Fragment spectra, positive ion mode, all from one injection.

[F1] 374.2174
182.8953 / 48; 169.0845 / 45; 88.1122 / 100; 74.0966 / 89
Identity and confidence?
Tentative composition C18H32NO7+. This scan alone may not settle the call. (p = 0.71) The spectrum may be mixed. Retention 29.6 min. Collision energy 30.
Peak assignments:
74.0966: C4H12N+
88.1122: C5H14N+

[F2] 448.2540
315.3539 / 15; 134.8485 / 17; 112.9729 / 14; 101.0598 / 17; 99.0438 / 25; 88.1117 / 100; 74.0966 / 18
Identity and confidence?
Low-mass fragments fit 101.0598 C5H9O2+, 99.0438 C5H7O2+, 88.1117 C5H14N+, 74.0966 C4H12N+. The spectrum may be mixed. Retention 29.6 min. Collision energy 30.

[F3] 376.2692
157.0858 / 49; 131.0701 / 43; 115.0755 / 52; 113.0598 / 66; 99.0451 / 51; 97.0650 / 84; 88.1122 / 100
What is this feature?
Tentative composition C19H38NO6+. (p = 0.68) The spectrum may be mixed. Retention 29.6 min. Collision energy 30.
Peak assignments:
88.1122: C5H14N+
97.0650: C6H9O+
113.0598: C6H9O2+
115.0755: C6H11O2+
131.0701: C6H11O3+
157.0858: C8H13O3+

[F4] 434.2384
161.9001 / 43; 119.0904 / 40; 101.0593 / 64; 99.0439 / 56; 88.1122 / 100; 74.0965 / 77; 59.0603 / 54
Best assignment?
Tentative composition C20H36NO9+. (p = 0.51) The spectrum may be mixed. Retention 29.6 min. Collision energy 30.
Peak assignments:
74.0965: C4H12N+
88.1122: C5H14N+
99.0439: C5H7O2+
101.0593: C5H9O2+

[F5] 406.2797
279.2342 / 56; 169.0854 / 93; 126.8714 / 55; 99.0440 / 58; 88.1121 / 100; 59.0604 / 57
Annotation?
Tentative composition C20H40NO7+. This scan alone may not settle the call. (p = 0.81) The spectrum may be mixed. Retention 29.6 min. Collision energy 30.
Peak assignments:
88.1121: C5H14N+
99.0440: C5H7O2+
169.0854: C9H13O3+

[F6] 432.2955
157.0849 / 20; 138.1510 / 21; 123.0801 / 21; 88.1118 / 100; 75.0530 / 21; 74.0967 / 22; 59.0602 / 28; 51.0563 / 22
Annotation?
Tentative composition C22H42NO7+. This scan alone may not settle the call. (p = 0.88) The spectrum may be mixed. Retention 29.6 min. Collision energy 30.
Peak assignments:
74.0967: C4H12N+
88.1118: C5H14N+
123.0801: C8H11O+
157.0849: C8H13O3+

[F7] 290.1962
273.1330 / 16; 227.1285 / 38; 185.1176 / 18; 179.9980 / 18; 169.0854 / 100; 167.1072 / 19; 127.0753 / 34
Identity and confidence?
Likely formula C14H24O5 ([M+NH4]+, ion C14H28NO5+). Much of the strong signal is not assigned to this ion. The spectrum may be mixed. Retention 29.6 min. Collision energy 30.

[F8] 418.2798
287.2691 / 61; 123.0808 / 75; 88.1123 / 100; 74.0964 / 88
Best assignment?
Tentative composition C21H40NO7+. This scan alone may not settle the call. (p = 0.88) The spectrum may be mixed. Retention 29.6 min. Collision energy 30.
Peak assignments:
74.0964: C4H12N+
88.1123: C5H14N+
123.0808: C8H11O+

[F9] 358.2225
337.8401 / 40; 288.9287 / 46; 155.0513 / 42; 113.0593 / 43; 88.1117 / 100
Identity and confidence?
Tentative composition C18H32NO6+. This scan alone may not settle the call. (p = 0.83) The spectrum may be mixed. Retention 29.6 min. Collision energy 30.
Peak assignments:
88.1117: C5H14N+
113.0593: C6H9O2+

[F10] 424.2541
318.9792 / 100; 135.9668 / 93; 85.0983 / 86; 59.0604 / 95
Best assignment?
Tentative composition C19H38NO9+. This ion alone may not settle the call. Much of the strong signal is not assigned to this ion. Retention 29.6 min. Collision energy 30.

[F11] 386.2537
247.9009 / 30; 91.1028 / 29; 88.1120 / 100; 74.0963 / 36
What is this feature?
Tentative composition C20H36NO6+. This scan alone may not settle the call. (p = 0.83) The spectrum may be mixed. Retention 29.6 min. Collision energy 30.
Peak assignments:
74.0963: C4H12N+
88.1120: C5H14N+

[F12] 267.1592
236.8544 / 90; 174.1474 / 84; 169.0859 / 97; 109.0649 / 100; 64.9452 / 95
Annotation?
Tentative composition C15H23O4+. The spectrum may be mixed. Retention 29.6 min. Collision energy 30.

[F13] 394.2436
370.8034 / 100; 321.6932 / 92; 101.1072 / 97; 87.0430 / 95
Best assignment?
Tentative composition C18H36NO8+. This scan alone may not settle the call. Much of the strong signal is not assigned to this ion. Retention 29.6 min. Collision energy 30.

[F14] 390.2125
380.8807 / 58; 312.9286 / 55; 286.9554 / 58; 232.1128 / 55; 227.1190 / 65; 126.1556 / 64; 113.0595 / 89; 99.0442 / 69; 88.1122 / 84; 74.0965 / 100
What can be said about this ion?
Tentative composition C18H32NO8+. This scan alone may not settle the call. Much of the strong signal is not assigned to this ion. The spectrum may be mixed. Retention 29.6 min. Collision energy 30.

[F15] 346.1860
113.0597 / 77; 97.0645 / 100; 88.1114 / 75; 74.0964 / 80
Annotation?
Tentative composition C16H28NO7+. (p = 0.87) The spectrum may be mixed. Retention 29.6 min. Collision energy 30.
Peak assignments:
74.0964: C4H12N+
88.1114: C5H14N+
97.0645: C6H9O+
113.0597: C6H9O2+

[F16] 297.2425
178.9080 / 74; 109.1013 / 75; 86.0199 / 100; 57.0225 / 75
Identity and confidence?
Ion formula C18H33O3+; adduct and structure open. This scan alone may not settle the call. Much of the strong signal is not assigned to this ion. The spectrum may be mixed. Retention 29.7 min. Collision energy 30.

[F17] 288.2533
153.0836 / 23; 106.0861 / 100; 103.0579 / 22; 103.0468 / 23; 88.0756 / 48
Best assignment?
Likely formula C16H33NO3 ([M+H]+, ion C16H34NO3+). (p = 0.88) The spectrum may be mixed. Retention 29.7 min. Collision energy 30.
Peak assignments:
88.0756: C4H10NO+
106.0861: C4H12NO2+
Structure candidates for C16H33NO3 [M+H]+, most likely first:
Lauryl diethanolamide, CCCCCCCCCCCC(=O)N(CCO)CCO (32%)
something else (68%)

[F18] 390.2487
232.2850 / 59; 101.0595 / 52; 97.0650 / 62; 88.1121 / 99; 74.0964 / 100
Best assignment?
Tentative composition C19H36NO7+. This scan alone may not settle the call. (p = 0.88). Retention 29.7 min. Collision energy 30.
Peak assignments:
74.0964: C4H12N+
88.1121: C5H14N+
97.0650: C6H9O+
101.0595: C5H9O2+

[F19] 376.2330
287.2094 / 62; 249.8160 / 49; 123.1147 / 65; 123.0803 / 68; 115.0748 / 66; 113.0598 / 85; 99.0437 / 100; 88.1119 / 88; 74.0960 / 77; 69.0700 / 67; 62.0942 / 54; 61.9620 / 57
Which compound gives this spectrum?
Tentative composition C18H34NO7+. This scan alone may not settle the call. (p = 0.79). Retention 29.7 min. Collision energy 30.
Peak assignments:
69.0700: C5H9+
74.0960: C4H12N+
88.1119: C5H14N+
99.0437: C5H7O2+
113.0598: C6H9O2+
115.0748: C6H11O2+
123.0803: C8H11O+

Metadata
Source: Caenorhabditis elegans
Mass spectrometer: Thermo Orbitrap ID-X Tribrid
Genotype: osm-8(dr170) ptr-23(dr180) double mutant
Medium: NGM plates with OP50, 51 mM NaCl
Method: positive mode lipidomics, C18
Material: whole worms (day 1 adults)
Time: day 1 adult
This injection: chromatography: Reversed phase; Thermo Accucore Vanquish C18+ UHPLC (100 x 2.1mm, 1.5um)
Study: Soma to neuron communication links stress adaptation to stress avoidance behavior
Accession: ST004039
